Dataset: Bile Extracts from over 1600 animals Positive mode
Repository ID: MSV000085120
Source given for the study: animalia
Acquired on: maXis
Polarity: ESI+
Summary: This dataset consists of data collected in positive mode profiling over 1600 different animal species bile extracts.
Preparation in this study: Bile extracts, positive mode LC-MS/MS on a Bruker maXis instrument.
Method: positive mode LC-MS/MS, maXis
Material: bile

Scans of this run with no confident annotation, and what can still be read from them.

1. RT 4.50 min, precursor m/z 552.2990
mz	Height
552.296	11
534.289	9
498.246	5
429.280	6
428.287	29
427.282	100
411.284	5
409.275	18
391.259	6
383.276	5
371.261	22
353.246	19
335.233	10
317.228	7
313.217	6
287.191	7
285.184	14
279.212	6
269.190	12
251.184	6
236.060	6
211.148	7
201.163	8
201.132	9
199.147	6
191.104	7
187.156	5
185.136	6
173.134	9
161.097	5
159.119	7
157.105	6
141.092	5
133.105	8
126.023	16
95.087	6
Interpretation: C27H47NNaO7S+; most likely C27H47NO7S as [M+Na]+. No structure assigned. This scan alone may not settle the call. Estimated probability 0.89.
Annotated peaks: 95.087: C7H11+ | 126.023: C2H8NO3S+ | 133.105: C7H17S+ | 141.092: C8H13O2+ | 157.105: C9H17S+ | 159.119: C9H19S+ | 161.097: C11H13O+ | 173.134: C13H17+ | 185.136: C11H21S+ | 191.104: C10H16NaO2+ | 201.132: C11H21OS+ | 236.060: C8H14NO5S+ | 411.284: C25H40NaO3+ | 534.289: C27H45NNaO6S+ (loss of H2O) | 552.296: C27H47NNaO7S+ (precursor)
Candidates for C27H47NO7S [M+Na]+, with the chance of each: CC(CCC(=O)NC(CO)CS(=O)(=O)O)C1CCC2C3CCC4CC(O)CCC4(C)C3CC(O)C12C (0.26) | CC(CCC(=O)NC(CO)CS(=O)(=O)O)C1CCC2C3C(O)CC4CC(O)CCC4(C)C3CCC12C (in silico) (0.11) | something else (0.63)

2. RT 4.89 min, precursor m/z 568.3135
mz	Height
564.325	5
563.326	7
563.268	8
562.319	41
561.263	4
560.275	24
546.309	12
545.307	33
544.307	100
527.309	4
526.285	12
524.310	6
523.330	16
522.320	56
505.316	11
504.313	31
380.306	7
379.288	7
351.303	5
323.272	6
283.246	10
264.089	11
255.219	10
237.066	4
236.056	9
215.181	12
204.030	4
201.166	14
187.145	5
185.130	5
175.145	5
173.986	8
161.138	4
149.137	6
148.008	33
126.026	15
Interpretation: Ion formula probably C30H47O10+. The selected precursor is its M+1 isotope peak.

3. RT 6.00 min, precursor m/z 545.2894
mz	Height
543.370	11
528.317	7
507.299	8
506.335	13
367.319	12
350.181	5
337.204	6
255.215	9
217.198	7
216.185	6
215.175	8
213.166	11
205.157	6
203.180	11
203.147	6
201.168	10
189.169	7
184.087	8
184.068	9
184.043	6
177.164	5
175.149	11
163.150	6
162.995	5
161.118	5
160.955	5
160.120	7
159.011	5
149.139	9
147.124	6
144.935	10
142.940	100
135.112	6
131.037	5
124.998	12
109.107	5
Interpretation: By mass alone: 149.139 C5H17N4O+, 147.124 C5H15N4O+, 135.112 C5H15N2O2+.

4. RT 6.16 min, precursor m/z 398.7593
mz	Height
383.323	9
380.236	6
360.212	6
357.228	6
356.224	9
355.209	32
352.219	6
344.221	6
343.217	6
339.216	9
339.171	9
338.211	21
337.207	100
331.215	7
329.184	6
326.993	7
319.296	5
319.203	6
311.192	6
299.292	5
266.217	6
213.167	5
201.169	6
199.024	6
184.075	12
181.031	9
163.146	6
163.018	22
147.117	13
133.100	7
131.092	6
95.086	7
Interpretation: By mass alone: 147.117 C11H15+, 95.086 C7H11+.

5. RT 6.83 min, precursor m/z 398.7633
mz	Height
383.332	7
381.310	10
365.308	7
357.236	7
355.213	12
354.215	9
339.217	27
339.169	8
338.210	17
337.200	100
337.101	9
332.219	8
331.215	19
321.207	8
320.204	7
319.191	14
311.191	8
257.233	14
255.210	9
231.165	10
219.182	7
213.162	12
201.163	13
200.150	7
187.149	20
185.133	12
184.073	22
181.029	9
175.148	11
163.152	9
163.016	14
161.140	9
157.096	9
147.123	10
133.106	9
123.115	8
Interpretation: By mass alone: 161.140 C6H17N4O+, 147.123 C5H15N4O+.

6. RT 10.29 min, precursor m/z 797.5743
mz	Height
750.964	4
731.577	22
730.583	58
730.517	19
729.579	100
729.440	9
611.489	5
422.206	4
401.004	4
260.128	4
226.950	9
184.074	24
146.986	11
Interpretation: Ion formula probably C44H82N2O8P+. Another ion of the same compound would help confirm this. Estimated probability 0.74.
Annotated peaks: 260.128: C15H18NO3+ | 730.517: C43H73NO6P+ (loss of CH9NO2)

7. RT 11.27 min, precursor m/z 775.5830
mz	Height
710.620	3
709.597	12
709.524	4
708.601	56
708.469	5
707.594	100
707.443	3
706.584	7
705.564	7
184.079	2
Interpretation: Ion formula probably C45H79N2O8+. Another ion of the same compound would help confirm this. Estimated probability 0.69.
Annotated peaks: 705.564: C43H77O7+ (loss of C2H2N2O)

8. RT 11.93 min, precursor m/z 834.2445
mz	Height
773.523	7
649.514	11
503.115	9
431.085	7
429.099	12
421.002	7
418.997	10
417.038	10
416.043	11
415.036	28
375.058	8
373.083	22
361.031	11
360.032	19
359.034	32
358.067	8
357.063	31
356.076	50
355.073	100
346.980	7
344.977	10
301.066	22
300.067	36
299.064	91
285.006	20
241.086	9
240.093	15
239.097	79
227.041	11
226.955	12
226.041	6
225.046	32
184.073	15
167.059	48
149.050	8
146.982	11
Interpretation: Likely siloxane background ion. Estimated probability 0.95.
